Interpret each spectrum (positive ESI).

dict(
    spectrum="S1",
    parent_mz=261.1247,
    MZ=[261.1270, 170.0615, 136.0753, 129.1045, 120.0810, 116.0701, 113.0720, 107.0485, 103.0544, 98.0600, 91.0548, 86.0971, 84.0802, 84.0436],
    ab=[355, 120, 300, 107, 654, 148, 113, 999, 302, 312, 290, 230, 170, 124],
    ann=["", "C11H8NO+ (loss of C3H9NO2)", "C8H10NO+ (loss of C6H7NO2)", "", "C8H10N+ (loss of C6H7NO3)", "C5H10NO2+ (loss of C9H7NO)", "C5H9N2O+ (loss of C9H8O2)", "C7H7O+ (loss of C7H10N2O2)", "C8H7+ (loss of C6H10N2O3)", "C5H8NO+ (loss of C9H9NO2)", "C7H7+ (loss of C7H10N2O3)", "C5H12N+ (loss of C9H5NO3)", "C5H10N+ (loss of C9H7NO3)", "C4H6NO+ (loss of C10H11NO2)"]
)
Tentatively cyclo(tyrosyl-prolyl), O=C1NC(Cc2ccc(O)cc2)C(=O)N2CCCC12 or a related isomer (C14H16N2O3, [M+H]+). Observed at 2.4 min.
Candidates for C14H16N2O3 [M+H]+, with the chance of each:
- cyclo(tyrosyl-prolyl), O=C1NC(Cc2ccc(O)cc2)C(=O)N2CCCC12 0.26
- not listed 0.74

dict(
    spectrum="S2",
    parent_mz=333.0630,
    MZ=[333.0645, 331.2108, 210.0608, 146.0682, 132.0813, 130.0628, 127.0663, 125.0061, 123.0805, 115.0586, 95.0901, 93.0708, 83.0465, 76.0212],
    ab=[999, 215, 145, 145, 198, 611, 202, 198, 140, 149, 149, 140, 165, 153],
    ann=["precursor", "", "", "C6H9N3Na+ (loss of C6H5NO4S)", "C9H10N+", "", "", "", "C8H11O+", "", "", "C7H9+", "C3H8NaO+", "C2H6NS+"]
)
[M+Na]+ of C12H14N4O4S; probably Sulfadimethoxine, COc1cc(NS(=O)(=O)c2ccc(N)cc2)nc(OC)n1 or a near isomer. Likely class: Benzene and substituted derivatives. Another ion of the same compound would help confirm this. Observed at 2.7 min.

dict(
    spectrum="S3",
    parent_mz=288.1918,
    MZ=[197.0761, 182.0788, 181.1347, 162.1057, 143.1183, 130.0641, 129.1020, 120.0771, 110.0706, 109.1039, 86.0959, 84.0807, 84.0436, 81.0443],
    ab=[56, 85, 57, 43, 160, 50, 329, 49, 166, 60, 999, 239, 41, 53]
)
Low-mass fragments fit 86.0959 C5H12N+, 84.0807 C5H10N+. Possible markers: 86.0959 (leucine or isoleucine immonium), 84.0807 (lysine or pipecolate immonium). Tentative formulas, best first: C13H26N3O4+ 0.28. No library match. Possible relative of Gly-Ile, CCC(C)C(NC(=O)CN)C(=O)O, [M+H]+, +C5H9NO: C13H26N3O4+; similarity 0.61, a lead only. Observed at 2.4 min.

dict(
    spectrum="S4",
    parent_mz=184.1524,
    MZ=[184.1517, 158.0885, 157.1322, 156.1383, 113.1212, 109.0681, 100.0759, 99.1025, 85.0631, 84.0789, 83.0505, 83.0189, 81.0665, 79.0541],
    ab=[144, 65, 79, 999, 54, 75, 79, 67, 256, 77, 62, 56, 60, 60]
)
Reads as inorganic or metal-containing ion. A better scan would help confirm this. Observed at 2.7 min.

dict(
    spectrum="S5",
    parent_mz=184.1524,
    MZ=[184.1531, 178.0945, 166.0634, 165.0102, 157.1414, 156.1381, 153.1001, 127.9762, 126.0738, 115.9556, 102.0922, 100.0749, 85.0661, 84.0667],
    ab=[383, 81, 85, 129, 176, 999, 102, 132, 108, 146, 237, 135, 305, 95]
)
Reads as inorganic or metal-containing ion. A better scan would help confirm this. Observed at 2.7 min.

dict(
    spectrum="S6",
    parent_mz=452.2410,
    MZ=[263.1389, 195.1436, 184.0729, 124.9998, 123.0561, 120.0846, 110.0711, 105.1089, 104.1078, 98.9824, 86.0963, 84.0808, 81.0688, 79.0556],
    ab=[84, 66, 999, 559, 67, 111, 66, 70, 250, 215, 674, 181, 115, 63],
    ann=["C12H24O4P+ (loss of C8H15NO4)", "", "C5H15NO4P+", "C2H6O4P+", "", "", "", "", "C5H14NO+", "", "C5H12N+", "C5H10N+", "C6H9+", "C6H7+"]
)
Ion C20H39NO8P+, likely [M+H]+ of C20H38NO8P; structure open. Likely class: Glycerophospholipids. A better scan would help confirm this. Observed at 2.7 min.

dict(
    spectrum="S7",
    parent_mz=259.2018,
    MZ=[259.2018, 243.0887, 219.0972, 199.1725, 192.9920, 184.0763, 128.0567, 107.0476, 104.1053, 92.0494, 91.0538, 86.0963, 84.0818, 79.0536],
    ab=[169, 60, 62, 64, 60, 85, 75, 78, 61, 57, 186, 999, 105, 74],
    ann=["precursor", "", "", "", "", "", "", "C7H7O+ (loss of C6H20N2O2)", "", "C6H6N+ (loss of C7H21NO3)", "C7H7+ (loss of C6H20N2O3)", "C5H12N+ (loss of C8H15NO3)", "C5H10N+ (loss of C8H17NO3)", "C6H7+ (loss of C7H20N2O3)"]
)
Tentative composition C13H27N2O3+. Likely class: Carboxylic acids and derivatives. Observed at 2.5 min.

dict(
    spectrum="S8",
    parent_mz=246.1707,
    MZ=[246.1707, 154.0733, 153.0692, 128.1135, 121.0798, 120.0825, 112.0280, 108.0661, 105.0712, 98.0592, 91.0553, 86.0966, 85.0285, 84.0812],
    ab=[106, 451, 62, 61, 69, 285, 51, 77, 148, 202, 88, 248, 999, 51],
    ann=["precursor", "", "", "", "", "C8H10N+ (loss of C4H14O4)", "", "C3H10NO3+ (loss of C9H14O)", "C8H9+ (loss of C4H15NO4)", "C5H8NO+ (loss of C7H16O3)", "C7H7+ (loss of C5H17NO4)", "C5H12N+ (loss of C7H12O4)", "C4H5O2+ (loss of C8H19NO2)", "C5H10N+ (loss of C7H14O4)"]
)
Tentative composition C12H24NO4+. Observed at 2.5 min.

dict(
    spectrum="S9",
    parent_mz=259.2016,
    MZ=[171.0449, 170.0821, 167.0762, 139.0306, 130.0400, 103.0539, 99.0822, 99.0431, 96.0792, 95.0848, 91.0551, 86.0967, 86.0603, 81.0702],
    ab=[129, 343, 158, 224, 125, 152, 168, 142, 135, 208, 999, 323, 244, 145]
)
Low-mass fragments fit 86.0967 C5H12N+, 86.0603 C4H8NO+, 81.0702 C6H9+. Tentative formulas, best first: C13H27N2O3+ 0.31. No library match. Observed at 2.6 min.

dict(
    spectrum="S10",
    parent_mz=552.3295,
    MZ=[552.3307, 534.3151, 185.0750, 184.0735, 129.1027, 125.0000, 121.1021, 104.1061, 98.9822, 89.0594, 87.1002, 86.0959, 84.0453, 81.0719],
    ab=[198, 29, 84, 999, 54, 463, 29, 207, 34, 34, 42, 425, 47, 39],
    ann=["precursor", "", "", "C5H15NO4P+", "", "C2H6O4P+", "", "C5H14NO+", "", "", "", "C5H12N+", "C4H6NO+", ""]
)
Tentatively the lipid PC 18:1;O (C26H50NO9P, [M+H]+). Observed at 2.8 min.

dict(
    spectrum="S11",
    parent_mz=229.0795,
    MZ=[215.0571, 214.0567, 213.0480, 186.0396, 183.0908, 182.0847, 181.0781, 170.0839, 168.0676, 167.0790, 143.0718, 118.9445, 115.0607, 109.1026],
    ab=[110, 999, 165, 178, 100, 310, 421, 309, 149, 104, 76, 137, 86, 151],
    ann=["", "", "C12H9N2S+ (loss of CH4)", "", "", "", "", "", "", "", "", "", "", ""]
)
Ion C13H13N2S+, likely [M+H]+ of C13H12N2S; structure open. Observed at 2.6 min.
Candidates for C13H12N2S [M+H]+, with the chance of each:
- 1-methyl-4-methylthio-beta-carboline, CSc1cnc(C)c2[nH]c3ccccc3c12 0.15
- 10-methyl-3-phenothiazinamine, CN1c2ccccc2Sc2cc(N)ccc21 0.07
- not listed 0.78

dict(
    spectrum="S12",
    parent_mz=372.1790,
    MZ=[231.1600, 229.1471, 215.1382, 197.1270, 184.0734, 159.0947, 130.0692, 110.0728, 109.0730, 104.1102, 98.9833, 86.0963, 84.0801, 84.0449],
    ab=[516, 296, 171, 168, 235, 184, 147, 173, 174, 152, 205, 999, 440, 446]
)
Mass differences fit C2H8NO4P to 231.1600. Low-mass fragments fit 86.0963 C5H12N+, 84.0801 C5H10N+, 84.0449 C4H6NO+. Possible markers: 84.0801 (lysine or pipecolate immonium), 84.0449 (glutamate or glutamine fragment). Formula: undetermined. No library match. Observed at 2.5 min.

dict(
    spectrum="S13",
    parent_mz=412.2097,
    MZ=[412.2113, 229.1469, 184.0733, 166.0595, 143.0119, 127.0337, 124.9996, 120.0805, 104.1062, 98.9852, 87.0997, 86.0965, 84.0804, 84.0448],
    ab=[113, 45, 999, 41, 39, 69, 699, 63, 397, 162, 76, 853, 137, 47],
    ann=["precursor", "", "C5H15NO4P+", "", "", "", "C2H6O4P+", "C8H10N+", "C5H14NO+", "H4O4P+", "", "C5H12N+", "C5H10N+", "C4H6NO+"]
)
Tentatively the lipid LPC 9:1;O (C17H34NO8P, [M+H]+). Observed at 2.5 min.

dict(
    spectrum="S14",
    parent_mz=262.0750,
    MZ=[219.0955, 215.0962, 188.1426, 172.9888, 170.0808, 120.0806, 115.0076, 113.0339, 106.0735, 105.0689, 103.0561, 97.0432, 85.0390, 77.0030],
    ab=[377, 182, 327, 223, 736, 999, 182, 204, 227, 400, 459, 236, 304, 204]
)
Formula: undetermined. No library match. Observed at 2.7 min.

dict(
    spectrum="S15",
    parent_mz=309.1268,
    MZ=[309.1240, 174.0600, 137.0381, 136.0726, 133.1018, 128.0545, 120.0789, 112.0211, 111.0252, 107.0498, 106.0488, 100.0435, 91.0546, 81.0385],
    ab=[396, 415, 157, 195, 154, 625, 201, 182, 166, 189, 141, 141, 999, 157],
    ann=["precursor", "C7H12NO2S+ (loss of C8H9NO)", "", "", "C10H13+ (loss of C5H8N2O3S)", "C6H10NS+ (loss of C9H11NO3)", "", "C5H6NS+ (loss of C10H15NO3)", "C6H7S+ (loss of C9H14N2O3)", "C7H7O+", "C3H8NO3+", "", "C7H7+ benzyl/tropylium", ""]
)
[M+H]+ of C15H20N2O3S, probably benzylpenilloic acid, CC1(C)SC(CNC(=O)Cc2ccccc2)NC1C(=O)O. Observed at 2.6 min.
Candidates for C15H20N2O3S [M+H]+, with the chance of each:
- benzylpenilloic acid, CC1(C)SC(CNC(=O)Cc2ccccc2)NC1C(=O)O 0.71
- not listed 0.29

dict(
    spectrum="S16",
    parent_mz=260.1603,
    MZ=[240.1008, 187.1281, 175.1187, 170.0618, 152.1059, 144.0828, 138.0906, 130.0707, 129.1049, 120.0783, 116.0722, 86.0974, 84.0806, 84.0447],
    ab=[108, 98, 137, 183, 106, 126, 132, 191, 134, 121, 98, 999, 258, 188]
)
Low-mass fragments fit 116.0722 C5H10NO2+, 86.0974 C5H12N+, 84.0806 C5H10N+, 84.0447 C4H6NO+. Possible markers: 86.0974 (leucine or isoleucine immonium), 84.0806 (lysine or pipecolate immonium), 84.0447 (glutamate or glutamine fragment). Tentative formulas, best first: C11H22N3O4+ 0.11. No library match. Observed at 2.3 min.

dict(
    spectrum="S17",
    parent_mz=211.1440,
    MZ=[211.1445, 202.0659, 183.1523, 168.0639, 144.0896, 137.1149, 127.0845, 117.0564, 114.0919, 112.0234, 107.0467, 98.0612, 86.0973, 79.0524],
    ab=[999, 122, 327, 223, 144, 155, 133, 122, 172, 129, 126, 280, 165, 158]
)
Tentative composition C11H19N2O2+. Observed at 2.5 min.

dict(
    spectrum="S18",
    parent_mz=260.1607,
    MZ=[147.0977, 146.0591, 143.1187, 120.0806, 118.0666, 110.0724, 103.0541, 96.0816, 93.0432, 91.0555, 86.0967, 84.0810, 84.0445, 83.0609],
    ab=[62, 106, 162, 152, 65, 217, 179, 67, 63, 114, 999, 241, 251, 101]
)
Low-mass fragments fit 96.0816 C6H10N+, 86.0967 C5H12N+, 84.0810 C5H10N+, 83.0609 C4H7N2+. Possible markers: 86.0967 (leucine or isoleucine immonium), 84.0810 (lysine or pipecolate immonium). Tentative formulas, best first: C11H22N3O4+ 0.31. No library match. Observed at 2.3 min.

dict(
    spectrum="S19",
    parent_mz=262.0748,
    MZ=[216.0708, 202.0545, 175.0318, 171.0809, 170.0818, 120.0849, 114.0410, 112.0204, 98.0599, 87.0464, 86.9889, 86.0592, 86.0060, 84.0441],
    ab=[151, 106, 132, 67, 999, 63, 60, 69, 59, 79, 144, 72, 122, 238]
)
Mass differences fit CH2O2 to 216.0708, C2H4O2 to 202.0545. Tentative formulas, best first: C10H16NO5S+ 0.68. If right, neutral C10H15NO5S, [M+H]+. Under C10H16NO5S+: peaks explained: 216.0708 C9H14NO3S+, 202.0545 C8H12NO3S+, 170.0818 C8H12NO3+, 112.0204 C5H6NS+, 98.0599 C5H8NO+, 86.9889 C3H3OS+, 86.0592 C4H8NO+, 86.0060 C3H4NS+, 84.0441 C4H6NO+. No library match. Observed at 2.6 min.

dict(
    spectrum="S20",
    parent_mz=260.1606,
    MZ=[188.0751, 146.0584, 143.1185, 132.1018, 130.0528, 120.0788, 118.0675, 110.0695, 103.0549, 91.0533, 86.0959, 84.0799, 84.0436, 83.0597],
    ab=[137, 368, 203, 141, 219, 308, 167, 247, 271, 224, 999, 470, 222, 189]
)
Low-mass fragments fit 86.0959 C5H12N+, 84.0799 C5H10N+. Possible markers: 86.0959 (leucine or isoleucine immonium), 84.0799 (lysine or pipecolate immonium). Formula: undetermined. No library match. Observed at 2.3 min.

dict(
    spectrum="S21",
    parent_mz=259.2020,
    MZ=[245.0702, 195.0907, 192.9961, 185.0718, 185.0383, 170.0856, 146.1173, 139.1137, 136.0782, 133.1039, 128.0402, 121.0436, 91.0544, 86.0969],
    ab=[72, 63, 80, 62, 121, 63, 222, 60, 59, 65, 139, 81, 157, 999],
    ann=["", "", "", "", "", "", "C7H16NO2+ (loss of C6H11NO)", "", "", "", "", "", "C7H7+ (loss of C6H20N2O3)", "C5H12N+ (loss of C8H15NO3)"]
)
Tentative composition C13H27N2O3+. Likely class: Carboxylic acids and derivatives. Observed at 2.5 min.
Candidates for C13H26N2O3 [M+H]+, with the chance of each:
- Leu-leu-ome, COC(=O)C(CC(C)C)NC(=O)C(N)CC(C)C 0.22
- not listed 0.78

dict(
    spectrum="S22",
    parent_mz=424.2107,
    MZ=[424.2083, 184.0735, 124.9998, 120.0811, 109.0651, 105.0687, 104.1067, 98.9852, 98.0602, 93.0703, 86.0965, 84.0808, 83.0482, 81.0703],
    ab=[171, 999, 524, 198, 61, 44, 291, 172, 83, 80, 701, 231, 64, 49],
    ann=["precursor", "C5H15NO4P+", "C2H6O4P+", "C8H10N+", "C7H9O+", "C8H9+", "C5H14NO+", "H4O4P+", "C5H8NO+", "C7H9+", "C5H12N+", "C5H10N+", "C5H7O+", "C6H9+"]
)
Ion C18H35NO8P+, likely [M+H]+ of C18H34NO8P; structure open. A better scan would help confirm this. Observed at 2.5 min.

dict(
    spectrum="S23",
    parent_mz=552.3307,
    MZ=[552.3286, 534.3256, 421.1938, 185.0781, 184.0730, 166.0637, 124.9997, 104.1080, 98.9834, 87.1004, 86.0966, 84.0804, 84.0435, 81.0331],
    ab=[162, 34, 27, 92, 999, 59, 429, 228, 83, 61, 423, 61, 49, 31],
    ann=["precursor", "", "", "", "C5H15NO4P+", "", "C2H6O4P+", "C5H14NO+", "H4O4P+", "", "C5H12N+", "C5H10N+", "C4H6NO+", ""]
)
Tentatively the lipid PC 18:1;O (C26H50NO9P, [M+H]+). Observed at 2.8 min.

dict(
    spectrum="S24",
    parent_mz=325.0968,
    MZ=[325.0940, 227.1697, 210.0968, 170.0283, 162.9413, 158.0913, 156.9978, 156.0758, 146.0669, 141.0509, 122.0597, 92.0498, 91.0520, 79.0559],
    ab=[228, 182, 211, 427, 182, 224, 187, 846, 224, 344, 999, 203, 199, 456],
    ann=["precursor", "", "C11H16NOS+ (loss of C2HN3O3)", "C7H8NO2S+ (loss of C6H9N3O2)", "", "C6H12N3O2+ (loss of C7H5NO2S)", "", "C6H10N3O2+ (loss of C7H7NO2S)", "", "", "C7H8NO+", "C6H6N+", "C2H7N2O2+", "C6H7+"]
)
Ion C13H17N4O4S+, likely [M+H]+ of C13H16N4O4S; structure open. Observed at 2.9 min.
Candidates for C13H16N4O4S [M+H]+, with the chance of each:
- CNc1ccc(S(=O)(=O)Nc2ncnc(OC)c2OC)cc1 0.20
- not listed 0.80

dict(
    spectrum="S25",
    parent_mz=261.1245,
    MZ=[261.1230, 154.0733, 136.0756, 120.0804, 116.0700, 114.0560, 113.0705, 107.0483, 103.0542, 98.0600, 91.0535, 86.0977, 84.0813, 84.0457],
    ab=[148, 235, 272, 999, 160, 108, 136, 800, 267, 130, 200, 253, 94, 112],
    ann=["precursor", "", "C8H10NO+ (loss of C6H7NO2)", "C8H10N+ (loss of C6H7NO3)", "C5H10NO2+ (loss of C9H7NO)", "C5H8NO2+ (loss of C9H9NO)", "C5H9N2O+ (loss of C9H8O2)", "C7H7O+ (loss of C7H10N2O2)", "C8H7+ (loss of C6H10N2O3)", "C5H8NO+ (loss of C9H9NO2)", "C7H7+ (loss of C7H10N2O3)", "C5H12N+ (loss of C9H5NO3)", "C5H10N+ (loss of C9H7NO3)", "C4H6NO+ (loss of C10H11NO2)"]
)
Tentatively cyclo(tyrosyl-prolyl), O=C1NC(Cc2ccc(O)cc2)C(=O)N2CCCC12 or a related isomer (C14H16N2O3, [M+H]+). Observed at 2.4 min.
Candidates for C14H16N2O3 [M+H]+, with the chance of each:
- cyclo(tyrosyl-prolyl), O=C1NC(Cc2ccc(O)cc2)C(=O)N2CCCC12 0.19
- not listed 0.81

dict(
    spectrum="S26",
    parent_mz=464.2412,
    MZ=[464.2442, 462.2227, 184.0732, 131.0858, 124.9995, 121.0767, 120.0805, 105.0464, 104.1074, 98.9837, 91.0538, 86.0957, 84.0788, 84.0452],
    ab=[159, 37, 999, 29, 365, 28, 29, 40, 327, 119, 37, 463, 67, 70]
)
Low-mass fragments fit 104.1074 C5H14NO+, 86.0957 C5H12N+, 84.0452 C4H6NO+. Possible markers: 104.1074 (choline). Tentative formulas, best first: C21H39NO8P+ 0.45. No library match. Observed at 2.6 min.

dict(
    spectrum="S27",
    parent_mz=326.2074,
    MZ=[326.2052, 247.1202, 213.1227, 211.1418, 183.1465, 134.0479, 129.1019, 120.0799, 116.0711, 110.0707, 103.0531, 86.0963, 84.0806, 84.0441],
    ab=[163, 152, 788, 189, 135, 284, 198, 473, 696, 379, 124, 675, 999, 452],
    ann=["precursor", "", "C10H17N2O3+ (loss of C6H11NO)", "", "", "", "C6H13N2O+ (loss of C10H15NO3)", "C8H10N+", "C5H10NO2+", "C5H8N3+", "C8H7+", "C5H12N+", "C5H10N+", "C4H6NO+"]
)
Ion C16H28N3O4+, likely [M+H]+ of C16H27N3O4; structure open. Observed at 2.4 min.
Candidates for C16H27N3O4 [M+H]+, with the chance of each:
- Ile-Pro-Pro, CCC(C)C(N)C(=O)N1CCCC1C(=O)N1CCCC1C(=O)O 0.38
- Leu-Pro-Pro, CC(C)CC(N)C(=O)N1CCCC1C(=O)N1CCCC1C(=O)O 0.24
- not listed 0.38

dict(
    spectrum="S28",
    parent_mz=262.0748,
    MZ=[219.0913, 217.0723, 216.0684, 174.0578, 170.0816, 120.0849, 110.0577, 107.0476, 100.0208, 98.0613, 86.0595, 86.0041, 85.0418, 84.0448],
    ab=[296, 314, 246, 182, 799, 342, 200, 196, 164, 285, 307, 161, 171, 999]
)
Mass differences fit CH2O2 to 216.0684, C6H10O5 to 100.0208. Low-mass fragments fit 86.0595 C4H8NO+, 84.0448 C4H6NO+. Possible markers: 84.0448 (glutamate or glutamine fragment). Formula: undetermined. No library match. Observed at 2.6 min.

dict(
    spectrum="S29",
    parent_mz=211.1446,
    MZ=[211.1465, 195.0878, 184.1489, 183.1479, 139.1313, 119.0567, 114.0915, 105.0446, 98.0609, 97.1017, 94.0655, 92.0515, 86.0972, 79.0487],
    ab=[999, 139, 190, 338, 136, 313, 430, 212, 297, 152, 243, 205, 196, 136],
    ann=["precursor", "", "", "C10H19N2O+ (loss of CO)", "", "", "C6H12NO+ (loss of C5H7NO)", "C6H5N2+ (loss of C5H14O2)", "C5H8NO+ (loss of C6H11NO)", "C7H13+ (loss of C4H6N2O2)", "C6H8N+ (loss of C5H11NO2)", "", "C5H12N+ (loss of C6H7NO2)", ""]
)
Tentatively Cyclo(proline-leucine), CC(C)CC1NC(=O)C2CCCN2C1=O or a related isomer (C11H18N2O2, [M+H]+). Likely class: Carboxylic acids and derivatives. Observed at 2.5 min.
Candidates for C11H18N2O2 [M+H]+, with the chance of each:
- Cyclo(proline-leucine), CC(C)CC1NC(=O)C2CCCN2C1=O 0.58
- not listed 0.42

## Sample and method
Listed for the study as a whole: Mus musculus, Trypanosoma cruzi
Instrument: maXis
Study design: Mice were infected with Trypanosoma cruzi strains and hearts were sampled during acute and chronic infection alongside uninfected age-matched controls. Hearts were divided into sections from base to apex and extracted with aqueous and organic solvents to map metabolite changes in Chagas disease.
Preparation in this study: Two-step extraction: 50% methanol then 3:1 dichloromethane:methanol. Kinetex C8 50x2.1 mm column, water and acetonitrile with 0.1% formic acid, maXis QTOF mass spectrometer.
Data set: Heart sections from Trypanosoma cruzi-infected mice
